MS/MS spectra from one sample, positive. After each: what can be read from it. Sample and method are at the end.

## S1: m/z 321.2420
275.2002 / 100 "C18H27O2+ (loss of C2H6O)", 107.0855 / 78 "C8H11+", 79.0544 / 38 "C6H7+", 149.0962 / 37 "C10H13O+ (loss of C10H20O2)", 105.0699 / 34 "C8H9+", 81.0700 / 31 "C6H9+", 97.0649 / 29 "C6H9O+", 125.0962 / 29 "C8H13O+ (loss of C12H20O2)", 93.0699 / 28 "C7H9+", 133.1012 / 28 "C10H13+ (loss of C10H20O3)"
A weak lead: FA 18:4;O ethyl ester, C20H32O3, [M+H]+. (p = 0.69). Observed at 11.7 min.

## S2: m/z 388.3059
173.1173 / 100 "C9H17O3+", 201.1485 / 81 "C11H21O3+ (loss of C10H21NO2)", 109.1012 / 70 "C8H13+", 107.0856 / 30 "C8H11+", 155.1067 / 29 "C9H15O2+", 93.0699 / 25 "C7H9+", 275.2003 / 21 "C18H27O2+ (loss of C3H15NO3)", 97.1012 / 18 "C7H13+", 125.0961 / 18 "C8H13O+", 81.0700 / 16 "C6H9+"
Ion C21H42NO5+, likely [M+NH4]+ of C21H38O5; structure open. (p = 0.81). Observed at 11.7 min.

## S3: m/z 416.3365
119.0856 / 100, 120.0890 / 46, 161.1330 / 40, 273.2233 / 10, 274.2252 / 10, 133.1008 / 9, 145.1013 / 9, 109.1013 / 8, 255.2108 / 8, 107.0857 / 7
Small ions: 161.1330 C12H17+, 145.1013 C11H13+, 133.1008 C10H13+, 119.0856 C9H11+, 109.1013 C8H13+, 107.0857 C8H11+. Observed at 11.7 min.

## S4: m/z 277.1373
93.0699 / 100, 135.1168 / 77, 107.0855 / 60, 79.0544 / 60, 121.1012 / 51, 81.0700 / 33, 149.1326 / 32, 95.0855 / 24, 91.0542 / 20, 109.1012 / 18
Ranked ion formulas (unconfirmed): C15H21N2OS+ (score 0.43, explains 98%). Small ions: 149.1326 C11H17+, 135.1168 C10H15+, 121.1012 C9H13+, 109.1012 C8H13+, 107.0855 C8H11+, 95.0855 C7H11+, 93.0699 C7H9+, 91.0542 C7H7+, 81.0700 C6H9+, 79.0544 C6H7+. Often a marker: 91.0542 (benzyl or tropylium); isomers are possible. Observed at 11.8 min.

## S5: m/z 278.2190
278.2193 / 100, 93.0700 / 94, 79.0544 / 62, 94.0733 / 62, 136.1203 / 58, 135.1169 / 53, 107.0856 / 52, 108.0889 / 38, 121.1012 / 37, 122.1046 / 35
Composition C18H29O2+; not identified further. What was isolated is the M+1 isotope of that ion. (p = 0.95). Observed at 11.8 min.

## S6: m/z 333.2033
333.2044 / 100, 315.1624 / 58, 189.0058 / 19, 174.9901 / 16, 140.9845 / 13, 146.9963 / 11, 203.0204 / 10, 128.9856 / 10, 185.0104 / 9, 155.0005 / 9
Composition C18H30NaO4+; not identified further. This scan alone may not settle the call. Observed at 11.9 min.

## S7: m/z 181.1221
181.1223 / 100 "precursor", 116.9719 / 76, 125.0597 / 60 "C7H9O2+ (loss of C4H8)", 163.1118 / 40 "C11H15O+ (loss of H2O)", 139.9880 / 21, 93.0699 / 18 "C7H9+ (loss of C4H8O2)", 135.1169 / 17 "C10H15+ (loss of CH2O2)", 107.0856 / 16 "C8H11+ (loss of C3H6O2)", 97.0648 / 13 "C6H9O+ (loss of C5H8O)", 145.1013 / 13 "C11H13+ (loss of 2 H2O)"
Ion C11H17O2+, likely [M+H]+ of C11H16O2; structure open. (p = 0.93). Observed at 11.9 min.

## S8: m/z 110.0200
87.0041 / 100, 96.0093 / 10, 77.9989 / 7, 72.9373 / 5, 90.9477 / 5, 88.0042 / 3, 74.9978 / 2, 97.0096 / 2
Probably not a sample metabolite as such: magnesium adduct ion, MgC2H4N3O+. (p = 0.92). Observed at 12.0 min.

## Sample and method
Organism or sample type: Solanum lycopersicum
MS platform: Q Exactive
This injection: method: Scherzo column, positive ESI, Q Exactive; extract: methanol-water (1:1); material: Stem
Dataset: Tomato Endophyte Positive Mode
